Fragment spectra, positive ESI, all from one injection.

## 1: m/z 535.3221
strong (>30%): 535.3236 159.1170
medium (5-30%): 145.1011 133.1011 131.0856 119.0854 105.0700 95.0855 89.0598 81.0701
Ranked ion formulas (unconfirmed): C25H47N2O10+, score 0.50. If C25H47N2O10+: assigned ions: 159.1170 C12H15+, 145.1011 C11H13+, 131.0856 C10H11+, 119.0854 C9H11+, 105.0700 C8H9+, 95.0855 C7H11+, 89.0598 C4H9O2+, 81.0701 C6H9+. RT 5.1 min.

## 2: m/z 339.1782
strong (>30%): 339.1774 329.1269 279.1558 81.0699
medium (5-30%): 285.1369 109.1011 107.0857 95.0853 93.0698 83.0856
Fragments with one fitting formula: 109.1011 C8H13+, 107.0857 C8H11+, 95.0853 C7H11+, 93.0698 C7H9+, 83.0856 C6H11+, 81.0699 C6H9+. RT 4.7 min.

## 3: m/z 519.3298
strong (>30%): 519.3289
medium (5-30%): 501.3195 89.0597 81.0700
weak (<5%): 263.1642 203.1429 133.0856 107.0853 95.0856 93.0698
Ranked ion formulas (unconfirmed): C30H47O7+, score 0.77; C25H47N2O9+, score 0.09; C28H48NaO7+, score 0.08. If C30H47O7+: fragment formulas: 501.3195 C30H45O6+, 263.1642 C16H23O3+, 203.1429 C14H19O+, 107.0853 C8H11+, 95.0856 C7H11+, 93.0698 C7H9+, 81.0700 C6H9+. Precursor loses H2O to 501.3195. RT 5.3 min.

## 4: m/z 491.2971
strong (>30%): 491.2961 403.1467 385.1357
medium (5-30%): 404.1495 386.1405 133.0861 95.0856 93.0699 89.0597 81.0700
Fragments with one fitting formula: 95.0856 C7H11+, 93.0699 C7H9+, 89.0597 C4H9O2+, 81.0700 C6H9+. Commonly read as 89.0597 (polyethylene glycol unit), though other structures fit. RT 4.8 min.

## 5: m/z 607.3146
strong (>30%): 293.1854 [C16H25N2O3+] 289.1541 [C16H21N2O3+] 168.1019 [C9H14NO2+]
medium (5-30%): 290.1571 275.1753 [C16H23N2O2+] 271.1436 [C16H19N2O2+] 229.1336 [C14H17N2O+] 150.0913 [C9H12NO+] 108.0807 [C7H10N+] 89.0597
Ion C33H43N4O7+, likely [M+H]+ of C33H42N4O7; structure open. Class: Tetrapyrroles and derivatives. RT 4.7 min.
Structure candidates for C33H42N4O7 [M+H]+, most likely first: CC=C1C(=O)NC(Cc2[nH]c(Cc3[nH]c(C=C4NC(=O)C(C)C4CC)c(C)c3CCC(=O)O)c(CCC(=O)O)c2C)C1=CO: 9% | C=CC1=C(C)C(Cc2[nH]c(Cc3[nH]c(CC4NC(=O)C(C)=C4C(C)O)c(C)c3CCC(=O)O)c(CCC(=O)O)c2C)NC1=O (in silico): 4% | C=CC1=C(C)C(Cc2[nH]c(Cc3[nH]c(CC4NC(=O)C(C)=C4CCO)c(C)c3CCC(=O)O)c(CCC(=O)O)c2C)NC1=O (in silico): 3% | none of these: 84%

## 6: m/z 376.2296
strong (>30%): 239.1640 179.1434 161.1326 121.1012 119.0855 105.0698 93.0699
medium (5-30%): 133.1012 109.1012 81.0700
Ranked ion formulas (unconfirmed): C16H35NNaO7+, score 0.81. Top candidate: [M+Na]+ of C16H35NO7. If C16H35NNaO7+: main product ions: 239.1640 C14H23O3+, 179.1434 C12H19O+, 161.1326 C12H17+, 121.1012 C9H13+, 119.0855 C9H11+, 109.1012 C8H13+, 105.0698 C8H9+, 93.0699 C7H9+, 81.0700 C6H9+. RT 4.8 min.

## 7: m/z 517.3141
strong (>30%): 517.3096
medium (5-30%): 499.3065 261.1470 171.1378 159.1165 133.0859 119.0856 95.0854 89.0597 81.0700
Fragments with one fitting formula: 159.1165 C12H15+, 119.0856 C9H11+, 95.0854 C7H11+, 89.0597 C4H9O2+, 81.0700 C6H9+. Commonly read as 89.0597 (polyethylene glycol unit), though other structures fit. RT 4.8 min.

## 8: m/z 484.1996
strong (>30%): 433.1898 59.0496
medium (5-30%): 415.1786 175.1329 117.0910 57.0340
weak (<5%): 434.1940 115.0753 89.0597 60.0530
Ranked ion formulas (unconfirmed): C23H34NO8S+, score 0.51. If C23H34NO8S+: assigned ions: 415.1786 C20H31O7S+, 175.1329 C9H19O3+, 117.0910 C6H13O2+, 115.0753 C6H11O2+, 59.0496 C3H7O+, 57.0340 C3H5O+. RT 4.6 min.

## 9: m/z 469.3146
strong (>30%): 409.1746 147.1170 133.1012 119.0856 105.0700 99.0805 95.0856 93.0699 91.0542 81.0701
Ranked ion formulas (unconfirmed): C26H45O7+, score 0.43. Fragments with one fitting formula: 147.1170 C11H15+, 119.0856 C9H11+, 105.0700 C8H9+, 99.0805 C6H11O+, 95.0856 C7H11+, 93.0699 C7H9+, 91.0542 C7H7+, 81.0701 C6H9+. Commonly read as 91.0542 (benzyl or tropylium), though other structures fit. RT 5.0 min.

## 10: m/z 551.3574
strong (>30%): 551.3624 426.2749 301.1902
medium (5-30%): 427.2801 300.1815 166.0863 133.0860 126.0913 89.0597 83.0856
Fragments with one fitting formula: 89.0597 C4H9O2+, 83.0856 C6H11+. Commonly read as 89.0597 (polyethylene glycol unit), though other structures fit. RT 4.7 min.

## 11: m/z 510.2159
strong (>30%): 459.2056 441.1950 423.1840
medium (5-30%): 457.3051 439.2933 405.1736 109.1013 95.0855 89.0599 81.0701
Ranked ion formulas (unconfirmed): C21H36NO13+, score 0.37. Fragments with one fitting formula: 109.1013 C8H13+, 95.0855 C7H11+, 89.0599 C4H9O2+, 81.0701 C6H9+. Commonly read as 89.0599 (polyethylene glycol unit), though other structures fit. RT 4.9 min.

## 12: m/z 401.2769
strong (>30%): 401.2778 [C22H38N2NaO3+ precursor]
weak (<5%): 389.2167 383.2664 [C22H36N2NaO2+ (loss of H2O)] 133.1013 119.0857 [C9H11+] 109.1008 [C8H13+] 105.0698 [C8H9+] 95.0856 [C7H11+] 81.0700 [C6H9+] 67.0546 [C5H7+]
Best ion formula, uncertain: C22H38N2NaO3+. This ion alone may not settle the call. RT 4.9 min.

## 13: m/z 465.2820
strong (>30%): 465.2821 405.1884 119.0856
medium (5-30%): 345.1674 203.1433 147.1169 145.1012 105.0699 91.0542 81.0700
Fragments with one fitting formula: 147.1169 C11H15+, 145.1012 C11H13+, 119.0856 C9H11+, 105.0699 C8H9+, 91.0542 C7H7+, 81.0700 C6H9+. Commonly read as 91.0542 (benzyl or tropylium), though other structures fit. RT 5.0 min.

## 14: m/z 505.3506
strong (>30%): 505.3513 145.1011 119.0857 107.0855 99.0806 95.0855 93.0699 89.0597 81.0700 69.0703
Fragments with one fitting formula: 145.1011 C11H13+, 119.0857 C9H11+, 107.0855 C8H11+, 99.0806 C6H11O+, 95.0855 C7H11+, 93.0699 C7H9+, 89.0597 C4H9O2+, 81.0700 C6H9+, 69.0703 C5H9+. Commonly read as 89.0597 (polyethylene glycol unit), though other structures fit. RT 4.9 min.

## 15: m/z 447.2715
strong (>30%): 447.2753 [C26H39O6+ precursor]
medium (5-30%): 209.1177 [C12H17O3+] 149.0961 [C10H13O+] 131.0855 [C10H11+] 121.1010 [C9H13+] 121.0647 [C8H9O+] 107.0856 [C8H11+] 95.0854 [C7H11+] 93.0699 [C7H9+] 81.0700 [C6H9+]
Best ion formula, uncertain: C26H39O6+. This ion alone may not settle the call. RT 4.7 min.

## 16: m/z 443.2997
strong (>30%): 371.2585 [C24H35O3+ (loss of H8O4)] 145.1012 [C11H13+] 133.1011 119.0856 [C9H11+] 109.1012 [C8H13+] 107.0855 [C8H11+] 99.0805 [C6H11O+] 95.0855 [C7H11+] 93.0699 [C7H9+] 81.0701 [C6H9+]
Best ion formula, uncertain: C24H43O7+. This scan alone may not settle the call. RT 5.0 min.
Structure candidates for C24H42O7 [M+H]+, most likely first: Ascorbyl stearate, CCCCCCCCCCCCCCCCCC(=O)OCC(O)C1OC(=O)C(O)=C1O: 17% | none of these: 83%

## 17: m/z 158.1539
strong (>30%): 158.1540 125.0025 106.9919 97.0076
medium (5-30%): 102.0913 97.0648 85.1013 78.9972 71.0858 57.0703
Ion C9H20NO+, likely [M+H]+ of C9H19NO; structure open. Some main peaks are unassigned, so the spectrum may be mixed. RT 4.6 min.

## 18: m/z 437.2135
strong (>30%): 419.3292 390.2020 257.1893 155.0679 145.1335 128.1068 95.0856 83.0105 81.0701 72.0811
Fragments with one fitting formula: 145.1335 C7H17N2O+, 95.0856 C7H11+, 81.0701 C6H9+, 72.0811 C4H10N+. RT 5.1 min.

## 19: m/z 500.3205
strong (>30%): 279.1561 133.0862 109.1012 [C8H13+] 107.0856 [C8H11+] 95.0855 [C7H11+] 93.0699 [C7H9+] 89.0598 [C4H9O2+] 81.0701 [C6H9+] 67.0546 [C5H7+] 55.0547 [C4H7+]
Best ion formula, uncertain: C26H46NO8+. RT 4.9 min.

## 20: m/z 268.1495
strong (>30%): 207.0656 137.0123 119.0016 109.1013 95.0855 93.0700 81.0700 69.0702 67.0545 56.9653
Fragments with one fitting formula: 109.1013 C8H13+, 95.0855 C7H11+, 93.0700 C7H9+, 81.0700 C6H9+, 69.0702 C5H9+, 67.0545 C5H7+. RT 5.1 min.

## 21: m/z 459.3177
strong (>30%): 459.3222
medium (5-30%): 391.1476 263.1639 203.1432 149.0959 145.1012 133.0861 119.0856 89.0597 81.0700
Fragments with one fitting formula: 145.1012 C11H13+, 119.0856 C9H11+, 89.0597 C4H9O2+, 81.0700 C6H9+. Commonly read as 89.0597 (polyethylene glycol unit), though other structures fit. RT 5.1 min.

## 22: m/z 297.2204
strong (>30%): 133.0648 [C9H9O+]
medium (5-30%): 297.2192 [C21H29O+ precursor] 173.0961 [C12H13O+] 163.1481 [C12H19+] 147.0804 [C10H11O+] 121.1011 [C9H13+] 121.0648 [C8H9O+] 107.0854 [C8H11+] 95.0854 [C7H11+] 81.0700 [C6H9+]
Best ion formula, uncertain: C21H29O+. RT 5.4 min.
Structure candidates, most likely first: C=CC1CCC2C3CCC4=CC(=O)C=CC4(C)C3CCC12C as [M+H]+: 14% | CCC1(O)CCC2C3CCC4=CC(=O)C=CC4(C)C3CCC21C as [M+H-H2O]+: 5% | CCC1CCC2C3CC=C4C=C5OC5=CC4(C)C3CCC12C as [M+H]+: 4% | none of these: 77%

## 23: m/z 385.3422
strong (>30%): 385.3422 [C22H45N2O3+ precursor] 367.3320 [C22H43N2O2+ (loss of H2O)] 350.3055 [C22H40NO2+ (loss of H2O + NH3)] 72.0826
medium (5-30%): 368.3370 344.1346 215.0889 95.0873 81.0716 72.0780
Ion C22H45N2O3+, likely [M+H]+ of C22H44N2O3; structure open. This scan alone may not settle the call. RT 5.4 min.

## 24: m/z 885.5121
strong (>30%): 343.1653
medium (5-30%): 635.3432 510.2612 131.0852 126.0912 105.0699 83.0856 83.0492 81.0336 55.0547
Fragments with one fitting formula: 131.0852 C10H11+, 105.0699 C8H9+, 83.0856 C6H11+, 83.0492 C5H7O+, 81.0336 C5H5O+, 55.0547 C4H7+. RT 4.7 min.

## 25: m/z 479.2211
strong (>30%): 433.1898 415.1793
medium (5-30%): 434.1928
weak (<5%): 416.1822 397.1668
Ranked ion formulas (unconfirmed): C24H35N2O6S+, score 0.20. RT 4.6 min.

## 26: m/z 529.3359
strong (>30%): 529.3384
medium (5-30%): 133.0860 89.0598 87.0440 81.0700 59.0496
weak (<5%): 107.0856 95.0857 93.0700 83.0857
Fragments with one fitting formula: 107.0856 C8H11+, 95.0857 C7H11+, 93.0700 C7H9+, 89.0598 C4H9O2+, 87.0440 C4H7O2+, 83.0857 C6H11+, 81.0700 C6H9+, 59.0496 C3H7O+. Commonly read as 89.0598 (polyethylene glycol unit), though other structures fit. RT 4.6 min.

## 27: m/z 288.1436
strong (>30%): 123.1168 [C9H15+] 83.0492 [C5H7O+]
medium (5-30%): 257.1646 107.0855 [C8H11+] 95.0855 [C7H11+] 90.9765 82.0778 81.0700 [C6H9+] 67.0545 [C5H7+] 55.0547 [C4H7+]
Best ion formula, uncertain: C13H22NO6+. RT 4.7 min.

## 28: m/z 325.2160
strong (>30%): 325.2152 [C22H29O2+ precursor] 265.1405 123.1167 [C9H15+] 121.0647 [C8H9O+] 81.0700 [C6H9+]
medium (5-30%): 147.1167 [C11H15+] 147.0804 [C10H11O+] 135.1166 [C10H15+] 95.0855 [C7H11+] 89.0597
Ion C22H29O2+, likely [M+H]+ of C22H28O2; structure open. Class: Steroids and steroid derivatives. RT 5.4 min.
Structure candidates for C22H28O2 [M+H]+, most likely first: CC12C=CC(=O)C=C1CCC1C2CCC2(C)C1CCC21CCC1=O: 11% | C=C1CC2C3CCC4=CC(=O)C=CC4(C)C3CCC2(C)C1C(C)=O: 8% | C=C(C=O)C1CCC2C3CCC4=CC(=O)C=CC4(C)C3CCC12C (in silico): 3% | C=CC(=O)C1CCC2C3CCC4=CC(=O)C=CC4(C)C3CCC12C: 3% | none of these: 75%

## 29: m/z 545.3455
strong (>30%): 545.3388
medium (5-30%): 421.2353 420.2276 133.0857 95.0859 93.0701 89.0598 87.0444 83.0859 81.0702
Fragments with one fitting formula: 95.0859 C7H11+, 93.0701 C7H9+, 89.0598 C4H9O2+, 87.0444 C4H7O2+, 83.0859 C6H11+, 81.0702 C6H9+. Commonly read as 89.0598 (polyethylene glycol unit), though other structures fit. RT 5.0 min.

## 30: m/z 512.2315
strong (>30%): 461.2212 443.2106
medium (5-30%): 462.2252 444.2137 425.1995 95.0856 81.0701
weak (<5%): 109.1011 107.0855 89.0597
Ranked ion formulas (unconfirmed): C25H38NO8S+, score 0.68. Top candidate: [M+H]+ of C25H37NO8S. If C25H38NO8S+: fragment formulas: 443.2106 C22H35O7S+, 425.1995 C22H33O6S+, 107.0855 C8H11+, 95.0856 C7H11+, 89.0597 C4H9O2+, 81.0701 C6H9+. RT 5.1 min.

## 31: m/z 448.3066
strong (>30%): 403.1468 385.1356 173.1325 [C13H17+] 149.0961 [C10H13O+] 145.1012 [C11H13+] 133.1011 131.0855 [C10H11+] 121.1011 [C9H13+] 107.0855 [C8H11+] 81.0700 [C6H9+]
Ion C26H42NO5+, likely [M+H]+ of C26H41NO5; structure open. Class: Steroids and steroid derivatives. This scan alone may not settle the call. RT 4.8 min.
Structure candidates for C26H41NO5 [M+H]+, most likely first: CC(CCC(=O)NCC(=O)O)C1CCC2C3CCC4CC(O)CCC4(C)C3CC(=O)C12C (in silico): 10% | none of these: 90%

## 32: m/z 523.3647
strong (>30%): 523.3667 201.1270 171.1382 139.1117 135.0804 121.0648 95.0855 89.0597 81.0700 69.0701
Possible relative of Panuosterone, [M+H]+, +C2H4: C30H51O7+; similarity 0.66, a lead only. Ranked ion formulas (unconfirmed): C30H51O7+, score 0.64. Top candidate: [M+H]+ of C30H50O7. If C30H51O7+: assigned ions: 201.1270 C14H17O+, 171.1382 C10H19O2+, 139.1117 C9H15O+, 135.0804 C9H11O+, 121.0648 C8H9O+, 95.0855 C7H11+, 81.0700 C6H9+, 69.0701 C5H9+. RT 5.4 min.

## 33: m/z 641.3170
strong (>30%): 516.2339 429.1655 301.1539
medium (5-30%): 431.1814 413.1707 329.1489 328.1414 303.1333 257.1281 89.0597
Fragments with one fitting formula: 89.0597 C4H9O2+. Commonly read as 89.0597 (polyethylene glycol unit), though other structures fit. RT 4.7 min.

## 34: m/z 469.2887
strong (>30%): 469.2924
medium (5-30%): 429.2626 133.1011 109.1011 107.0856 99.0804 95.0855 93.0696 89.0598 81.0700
Fragments with one fitting formula: 109.1011 C8H13+, 107.0856 C8H11+, 99.0804 C6H11O+, 95.0855 C7H11+, 93.0696 C7H9+, 89.0598 C4H9O2+, 81.0700 C6H9+. Commonly read as 89.0598 (polyethylene glycol unit), though other structures fit. RT 4.6 min.

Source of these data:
Organism or sample type: Homo sapiens
Mass spectrometer: Q Exactive
Study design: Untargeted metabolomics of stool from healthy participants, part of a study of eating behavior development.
Material: stool
Method: C18 RP-UHPLC, Q Exactive, positive mode
Extract: ethanol-water (9:1)
Clinical group: healthy
Title: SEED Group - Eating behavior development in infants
